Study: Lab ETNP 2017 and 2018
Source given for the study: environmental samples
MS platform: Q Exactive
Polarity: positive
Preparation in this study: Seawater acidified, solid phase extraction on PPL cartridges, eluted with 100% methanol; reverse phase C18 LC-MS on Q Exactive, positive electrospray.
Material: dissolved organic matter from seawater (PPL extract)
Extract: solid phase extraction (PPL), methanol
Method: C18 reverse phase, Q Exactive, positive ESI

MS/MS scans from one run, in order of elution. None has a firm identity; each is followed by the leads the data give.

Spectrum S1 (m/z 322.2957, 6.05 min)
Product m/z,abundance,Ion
89.0597,100,
151.0964,100,C6H15O4+
85.1012,57,C6H13+
133.0858,31,
305.2693,26,C17H37O4+ (NH3 lost)
99.1167,7,C7H15+
107.0703,7,C4H11O3+
117.0544,6,C5H9O3+
97.1012,4,
299.0615,3,
155.1797,3,
83.0856,3,
Assignment: [M+NH4]+ of C17H36O4; a weak lead is 2-[2-(2-undecoxyethoxy)ethoxy]ethanol, CCCCCCCCCCCOCCOCCOCCO or something close to it. Estimated probability 0.69.
Chance of each structure for C17H36O4 [M+NH4]+: 2-[2-(2-undecoxyethoxy)ethoxy]ethanol, CCCCCCCCCCCOCCOCCOCCO, p=0.69 | 2-[2-[2-(9-methyldecoxy)ethoxy]ethoxy]ethanol, CC(C)CCCCCCCCOCCOCCOCCO, p=0.07 | none of these, p=0.24

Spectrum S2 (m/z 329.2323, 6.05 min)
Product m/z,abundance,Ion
111.0440,100,C6H7O2+
115.0753,67,C6H11O2+
161.0807,58,C7H13O4+
143.0702,51,C7H11O3+
129.0545,50,C6H9O3+
95.0855,28,C7H11+
81.0700,26,C6H9+
83.0492,17,C5H7O+
297.2065,16,C17H29O4+ (CH4O lost)
97.0648,15,C6H9O+
127.0753,13,C7H11O2+
135.1167,11,C10H15+
265.1797,11,C16H25O3+ (C2H8O2 lost)
201.1635,10,C15H21+
101.0597,10,C5H9O2+
113.0596,9,C6H9O2+
247.1692,8,C16H23O2+ (C2H10O3 lost)
153.1272,7,C10H17O+
219.1743,7,C15H23O+
93.0698,6,C7H9+
121.1011,6,C9H13+
107.0855,6,C8H11+
109.1011,5,C8H13+
95.0491,5,C6H7O+
85.0648,5,C5H9O+
251.2008,5,C16H27O2+ (C2H6O3 lost)
145.1012,5,C11H13+
79.0543,4,
137.1324,4,
237.1848,4,
119.0855,4,
147.0649,4,
159.1167,4,
133.1012,3,
131.0853,3,
99.0440,3,
Assignment: Ion C18H33O5+, likely [M+H]+ of C18H32O5; structure open. Estimated probability 0.85.

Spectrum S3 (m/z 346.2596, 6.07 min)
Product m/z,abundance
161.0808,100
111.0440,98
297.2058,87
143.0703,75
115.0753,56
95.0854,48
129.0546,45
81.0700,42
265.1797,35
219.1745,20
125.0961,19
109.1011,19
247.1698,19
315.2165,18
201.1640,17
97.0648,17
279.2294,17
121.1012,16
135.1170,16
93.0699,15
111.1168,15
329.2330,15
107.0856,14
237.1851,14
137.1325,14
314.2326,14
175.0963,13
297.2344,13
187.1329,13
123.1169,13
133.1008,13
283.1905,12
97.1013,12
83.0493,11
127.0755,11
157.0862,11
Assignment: Precursor loses NH3 to 329.2330, CH5N to 315.2165, CH4O to 314.2326. Candidate ion formulas, none certain: C18H36NO5+ (97% of fragment height). Top candidate: [M+NH4]+ of C18H32O5. If C18H36NO5+: fragments: 329.2330 C18H33O5+, 315.2165 C17H31O5+, 314.2326 C17H32NO4+, 297.2058 C17H29O4+, 283.1905 C16H27O4+, 265.1797 C16H25O3+, 247.1698 C16H23O2+, 237.1851 C15H25O2+, 219.1745 C15H23O+, 201.1640 C15H21+, 187.1329 C10H19O3+, 175.0963 C8H15O4+, 161.0808 C7H13O4+, 157.0862 C8H13O3+, 143.0703 C7H11O3+, 137.1325 C10H17+, 135.1170 C10H15+, 133.1008 C10H13+, 129.0546 C6H9O3+, 127.0755 C7H11O2+, 125.0961 C8H13O+, 123.1169 C9H15+, 121.1012 C9H13+, 115.0753 C6H11O2+, 111.1168 C8H15+, 111.0440 C6H7O2+, 109.1011 C8H13+, 107.0856 C8H11+, 97.1013 C7H13+, 97.0648 C6H9O+, 95.0854 C7H11+, 93.0699 C7H9+, 83.0493 C5H7O+, 81.0700 C6H9+. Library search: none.

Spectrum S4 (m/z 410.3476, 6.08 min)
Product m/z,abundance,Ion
89.0598,100,
133.0860,63,
239.1491,30,C10H23O6+
393.3213,29,C21H45O6+ (NH3 lost)
85.1013,27,C6H13+
177.1124,12,
97.1012,5,C7H13+
151.0968,5,C6H15O4+
99.1168,4,C7H15+
155.1795,4,C11H23+
243.2321,4,
195.1230,4,
221.1175,3,
107.0704,3,
83.0856,2,
287.2586,2,
117.0912,2,
349.2952,2,
Assignment: [M+NH4]+ of C21H44O6; a weak lead is 2-[2-[2-[2-(2-undecoxyethoxy)ethoxy]ethoxy]ethoxy]ethanol, CCCCCCCCCCCOCCOCCOCCOCCOCCO or something close to it. Estimated probability 0.66.
Chance of each structure for C21H44O6 [M+NH4]+: 2-[2-[2-[2-(2-undecoxyethoxy)ethoxy]ethoxy]ethoxy]ethanol, CCCCCCCCCCCOCCOCCOCCOCCOCCO, p=0.66 | CC(C)CCCCCCCCOCCOCCOCCOCCOCCO, p=0.05 | none of these, p=0.29

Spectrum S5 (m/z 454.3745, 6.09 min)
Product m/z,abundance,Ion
89.0598,100,C4H9O2+
133.0859,57,C6H13O3+
283.1753,25,C12H27O7+
85.1013,21,C6H13+
177.1123,19,C8H17O4+
437.3473,18,C23H49O7+ (NH3 lost)
243.2319,5,C15H31O2+
155.1793,4,C11H23+
99.1168,4,C7H15+
195.1225,3,
97.1014,3,
239.1496,3,
117.0911,3,
83.0856,2,
87.0442,2,
287.2590,2,
Assignment: [M+NH4]+ of C23H48O7; a weak lead is CCCCCCCCCCCOCCOCCOCCOCCOCCOCCO or something close to it. Likely class: Organooxygen compounds. Estimated probability 0.66.
Chance of each structure for C23H48O7 [M+NH4]+: CCCCCCCCCCCOCCOCCOCCOCCOCCOCCO, p=0.66 | none of these, p=0.34

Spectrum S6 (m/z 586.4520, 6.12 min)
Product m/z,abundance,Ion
89.0598,100,C4H9O2+
133.0859,55,C6H13O3+
85.1013,21,C6H13+
177.1122,19,C8H17O4+
243.2318,8,C15H31O2+
117.0910,7,C6H13O2+
87.0442,6,C4H7O2+
569.4260,6,C29H61O10+ (NH3 lost)
287.2577,5,C17H35O3+
415.2544,4,
221.1383,4,
99.1168,3,
97.1013,3,
155.1795,3,
586.4525,3,C29H64NO10+ (precursor)
107.0703,2,
131.0703,2,
199.2058,2,
Assignment: [M+NH4]+ of C29H60O10; a weak lead is CCCCCCCCCCCOCCOCCOCCOCCOCCOCCOCCOCCOCCO or something close to it. Estimated probability 0.61.
Chance of each structure for C29H60O10 [M+NH4]+: CCCCCCCCCCCOCCOCCOCCOCCOCCOCCOCCOCCOCCO, p=0.61 | none of these, p=0.39

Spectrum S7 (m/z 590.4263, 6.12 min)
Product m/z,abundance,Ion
89.0598,100,
133.0859,68,
291.2319,40,C19H31O2+
247.2058,28,C17H27O+
121.0648,25,C8H9O+
85.1013,19,C6H13+
177.1122,18,
165.0911,17,C10H13O2+
87.0442,14,C4H7O2+
573.3989,11,C31H57O9+ (NH3 lost)
147.0803,9,C10H11O+
149.0961,9,C10H13O+
447.2585,9,C22H39O9+
335.2567,7,
209.1170,7,C12H17O3+
131.0701,6,C6H11O3+
191.1073,5,C12H15O2+
163.1118,5,C11H15O+
590.4277,4,C31H60NO9+ (precursor)
135.0805,4,
107.0704,3,
93.0698,3,
273.2215,3,
175.0967,3,
91.0543,3,
119.0489,2,
235.1322,2,
221.1380,2,
Assignment: [M+NH4]+ of C31H56O9; a weak lead is CCCCCCCCCc1ccc(OCCOCCOCCOCCOCCOCCOCCOCCO)cc1 or something close to it. Likely class: Phenol ethers. Estimated probability 0.52.
Chance of each structure for C31H56O9 [M+NH4]+: CCCCCCCCCc1ccc(OCCOCCOCCOCCOCCOCCOCCOCCO)cc1, p=0.30 | CCCCCCC(C)(C)c1ccc(OCCOCCOCCOCCOCCOCCOCCOCCO)cc1, p=0.20 | none of these, p=0.50

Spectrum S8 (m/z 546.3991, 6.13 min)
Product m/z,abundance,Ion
89.0598,100,
133.0859,74,
121.0648,43,C8H9O+
291.2321,40,C19H31O2+
85.1013,29,C6H13+
165.0912,27,C10H13O2+
247.2058,26,C17H27O+
177.1123,19,
529.3726,16,C29H53O8+ (NH3 lost)
403.2326,14,C20H35O8+
87.0443,11,C4H7O2+
147.0803,11,C10H11O+
209.1173,10,C12H17O3+
335.2583,10,
135.0806,5,C9H11O+
191.1071,5,C12H15O2+
149.0964,5,C10H13O+
315.1795,5,C16H27O6+
163.1118,4,C11H15O+
93.0700,4,C7H9+
107.0703,4,
131.0704,4,
193.1225,3,
221.1376,3,
91.0545,3,
546.3998,3,C29H56NO8+ (precursor)
119.0493,3,
273.2212,2,
Assignment: [M+NH4]+ of C29H52O8; a weak lead is CCCCCCCCCc1ccc(OCCOCCOCCOCCOCCOCCOCCO)cc1 or something close to it. Likely class: Benzene and substituted derivatives. Estimated probability 0.52.
Chance of each structure for C29H52O8 [M+NH4]+: CCCCCCCCCc1ccc(OCCOCCOCCOCCOCCOCCOCCO)cc1, p=0.22 | CCCCCCC(C)(C)c1ccc(OCCOCCOCCOCCOCCOCCOCCO)cc1, p=0.18 | none of these, p=0.60

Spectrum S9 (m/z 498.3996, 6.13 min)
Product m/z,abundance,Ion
89.0598,100,C4H9O2+
133.0859,55,C6H13O3+
85.1013,21,C6H13+
177.1121,14,C8H17O4+
481.3737,11,C25H53O8+ (NH3 lost)
327.2015,8,C14H31O8+
243.2319,6,C15H31O2+
117.0909,4,C6H13O2+
287.2580,4,
99.1169,4,
155.1794,3,
87.0441,3,
97.1014,2,
199.2057,2,
221.1392,2,
Assignment: [M+NH4]+ of C25H52O8; a weak lead is CCCCCCCCCCCOCCOCCOCCOCCOCCOCCOCCO or something close to it. Likely class: Organooxygen compounds. Estimated probability 0.56.
Chance of each structure for C25H52O8 [M+NH4]+: CCCCCCCCCCCOCCOCCOCCOCCOCCOCCOCCO, p=0.56 | none of these, p=0.44

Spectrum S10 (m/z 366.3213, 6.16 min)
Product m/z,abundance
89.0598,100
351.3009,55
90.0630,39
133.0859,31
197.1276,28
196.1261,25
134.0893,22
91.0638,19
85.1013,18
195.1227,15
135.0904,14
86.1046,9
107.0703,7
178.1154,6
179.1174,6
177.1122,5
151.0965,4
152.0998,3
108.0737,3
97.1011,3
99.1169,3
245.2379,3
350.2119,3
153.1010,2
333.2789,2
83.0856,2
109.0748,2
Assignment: Ion C19H44NO5+, likely [M+NH4]+ of C19H40O5; structure open.

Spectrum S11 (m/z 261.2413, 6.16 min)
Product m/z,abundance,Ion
89.0598,100,
107.0703,67,C4H11O3+
85.1013,35,C6H13+
130.0864,2,
99.1168,2,
Assignment: [M+H]+ of C15H32O3; a weak lead is 2-(2-undecoxyethoxy)ethanol, CCCCCCCCCCCOCCOCCO or something close to it. Estimated probability 0.52.
Chance of each structure for C15H32O3 [M+H]+: 2-(2-undecoxyethoxy)ethanol, CCCCCCCCCCCOCCOCCO, p=0.43 | none of these, p=0.57

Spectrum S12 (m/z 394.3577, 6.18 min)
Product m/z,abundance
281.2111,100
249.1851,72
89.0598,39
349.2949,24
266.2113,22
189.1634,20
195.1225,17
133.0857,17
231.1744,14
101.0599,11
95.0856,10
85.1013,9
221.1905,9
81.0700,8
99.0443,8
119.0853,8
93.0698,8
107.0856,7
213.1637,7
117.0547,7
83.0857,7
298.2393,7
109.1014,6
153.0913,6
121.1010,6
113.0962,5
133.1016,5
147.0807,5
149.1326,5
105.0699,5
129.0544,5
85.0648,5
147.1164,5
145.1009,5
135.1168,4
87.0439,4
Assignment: Low-mass fragments fit 153.0913 C9H13O2+, 149.1326 C11H17+, 133.1016 C10H13+, 133.0857 C6H13O3+, 121.1010 C9H13+, 119.0853 C9H11+, 117.0547 C5H9O3+, 113.0962 C7H13O+, 109.1014 C8H13+, 107.0856 C8H11+, 105.0699 C8H9+, 101.0599 C5H9O2+, 99.0443 C5H7O2+, 95.0856 C7H11+, 93.0698 C7H9+, 89.0598 C4H9O2+, 85.1013 C6H13+, 83.0857 C6H11+, 81.0700 C6H9+. No formula scored well. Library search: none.

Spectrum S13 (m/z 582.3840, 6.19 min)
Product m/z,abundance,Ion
187.0600,100,C8H11O5+
81.0337,61,C5H5O+
425.2903,38,
239.2370,36,C16H31O+
95.0855,28,C7H11+
127.0391,28,C6H7O3+
109.0283,20,C6H5O2+
109.1014,17,C8H13+
97.0284,17,C5H5O2+
83.0857,17,C6H11+
81.0701,15,C6H9+
99.0441,13,C5H7O2+
85.1013,11,C6H13+
383.2791,10,
85.0285,10,C4H5O2+
237.0795,10,
123.1167,10,C9H15+
97.1012,8,C7H13+
443.2995,8,
137.1330,4,C10H17+
121.1016,4,
85.0654,3,
133.1008,3,
240.2029,3,
301.1465,3,
478.7336,3,
543.9635,3,
111.1173,3,
454.5042,3,
147.1171,3,
151.1483,3,
162.8007,3,
250.8871,3,
Assignment: [M+NH4]+ of C28H52O11; a weak lead is CCCCCCCCCCCCCCCC(=O)OC1C(O)C(COC(C)=O)OC(OCC(O)C(O)CO)C1O or something close to it. Estimated probability 0.51.

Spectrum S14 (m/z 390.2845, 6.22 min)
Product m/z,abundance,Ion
115.0390,100,C5H7O3+
151.0754,39,C9H11O2+
111.0441,29,C6H7O2+
241.2164,26,C15H29O2+
161.0810,24,C7H13O4+
143.0704,22,C7H11O3+
129.0545,20,C6H9O3+
209.1898,17,C14H25O+
115.0756,15,C6H11O2+
95.0855,13,C7H11+
191.1795,12,C14H23+
183.1017,12,C10H15O3+
213.1850,11,C13H25O2+
121.1013,10,C9H13+
123.0804,10,C8H11O+
81.0702,10,C6H9+
97.0650,10,C6H9O+
111.0804,9,C7H11O+
135.1168,8,C10H15+
101.0599,8,C5H9O2+
189.1119,8,C9H17O4+
163.1483,8,C12H19+
83.0857,7,C6H11+
175.0966,7,C8H15O4+
107.0856,7,C8H11+
109.1014,7,C8H13+
87.0443,7,C4H7O2+
97.1014,7,C7H13+
125.0963,7,C8H13O+
181.1591,7,C12H21O+
203.1280,7,C10H19O4+
149.1325,7,C11H17+
139.1118,6,C9H15O+
83.0494,5,C5H7O+
157.0863,5,C8H13O3+
155.1067,5,C9H15O2+
Assignment: Ion C20H40NO6+, likely [M+NH4]+ of C20H36O6; structure open. Estimated probability 0.86.

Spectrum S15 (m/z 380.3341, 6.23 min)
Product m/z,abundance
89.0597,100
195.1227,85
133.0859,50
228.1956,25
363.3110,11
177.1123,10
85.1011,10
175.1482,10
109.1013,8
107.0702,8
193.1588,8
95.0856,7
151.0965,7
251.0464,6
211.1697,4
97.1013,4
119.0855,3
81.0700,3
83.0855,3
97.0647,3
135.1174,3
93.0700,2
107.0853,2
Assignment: Low-mass fragments fit 151.0965 C6H15O4+, 133.0859 C6H13O3+, 109.1013 C8H13+, 107.0702 C4H11O3+, 95.0856 C7H11+, 89.0597 C4H9O2+, 85.1011 C6H13+. No formula scored well. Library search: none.

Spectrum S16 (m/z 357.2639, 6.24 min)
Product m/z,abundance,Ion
127.0753,100,C7H11O2+
113.0596,61,C6H9O2+
111.0441,39,C6H7O2+
115.0754,32,C6H11O2+
163.1481,31,C12H19+
95.0491,30,C6H7O+
95.0854,26,C7H11+
293.2109,25,C18H29O3+ (C2H8O2 lost)
85.0648,23,C5H9O+
161.0811,21,C7H13O4+
81.0699,20,C6H9+
129.0545,20,C6H9O3+
143.0702,18,C7H11O3+
181.1582,18,C12H21O+
107.0856,17,C8H11+
83.0855,17,C6H11+
131.0701,16,C6H11O3+
97.0647,15,C6H9O+
109.1011,13,C8H13+
121.1012,11,C9H13+
325.2392,10,
145.0857,9,C7H13O3+
111.0803,9,C7H11O+
97.1012,8,C7H13+
83.0492,8,C5H7O+
93.0699,8,C7H9+
123.1169,7,C9H15+
135.1167,6,C10H15+
133.1013,6,C10H13+
79.0544,6,C6H7+
275.2010,6,C18H27O2+ (C2H10O3 lost)
155.0705,5,C8H11O3+
101.0594,5,C5H9O2+
229.1964,4,
147.1167,4,
119.0859,4,
Assignment: Ion C20H37O5+, likely [M+H]+ of C20H36O5; structure open. Estimated probability 0.82.
